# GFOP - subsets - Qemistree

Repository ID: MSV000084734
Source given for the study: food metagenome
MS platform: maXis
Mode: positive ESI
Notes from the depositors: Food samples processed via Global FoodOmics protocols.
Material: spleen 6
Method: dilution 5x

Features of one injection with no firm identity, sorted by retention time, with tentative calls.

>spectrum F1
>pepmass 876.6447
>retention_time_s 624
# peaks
264.269, 100 <C18H34N+>
534.525, 96 <C35H68NO2+>
535.529, 39
265.273, 22
858.631, 20 <C47H88NO12+ (H2O lost)>
516.515, 17 <C35H66NO+>
282.281, 16 <C18H36NO+>
278.284, 15 <C19H36N+>
859.638, 12 <C47H89NO12+•>
517.515, 9
-> A weak lead: Hex2Cer 35:1;O2, C47H89NO13, [M+H]+.

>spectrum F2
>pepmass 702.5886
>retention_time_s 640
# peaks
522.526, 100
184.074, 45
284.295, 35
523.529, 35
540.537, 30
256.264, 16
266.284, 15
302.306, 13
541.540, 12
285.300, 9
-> Mass differences fit C6H10O5 to 540.537, C6H12O6 to 522.526.

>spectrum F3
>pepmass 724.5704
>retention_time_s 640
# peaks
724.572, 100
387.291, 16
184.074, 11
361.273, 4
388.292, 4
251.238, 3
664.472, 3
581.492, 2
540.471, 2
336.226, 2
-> Candidate ion formulas, none certain: C40H79NNaO8+ (77% of fragment height).

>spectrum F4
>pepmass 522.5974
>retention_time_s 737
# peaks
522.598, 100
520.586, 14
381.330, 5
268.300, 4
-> The ion is C36H76N+. This scan alone may not settle the call.

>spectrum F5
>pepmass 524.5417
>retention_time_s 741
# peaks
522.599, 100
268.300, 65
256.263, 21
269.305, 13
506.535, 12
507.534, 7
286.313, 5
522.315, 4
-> Likely formula C34H69NO2 ([M+H]+, ion C34H70NO2+).

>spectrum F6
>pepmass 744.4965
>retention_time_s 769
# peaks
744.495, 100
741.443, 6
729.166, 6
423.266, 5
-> Best ion formula, uncertain: C45H66N3O6+.

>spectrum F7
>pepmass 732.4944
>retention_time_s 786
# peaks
184.073, 100
732.493, 53 <C40H72NNaO7P+ precursor>
689.450, 50 <C38H67NaO7P+ (C2H5N lost)>
387.289, 28
164.009, 23 <C2H8NNaO4P+>
690.455, 22
591.477, 18
120.966, 14
265.252, 13
463.226, 9
-> Best ion formula, uncertain: C40H72NNaO7P+. This ion alone may not settle the call.
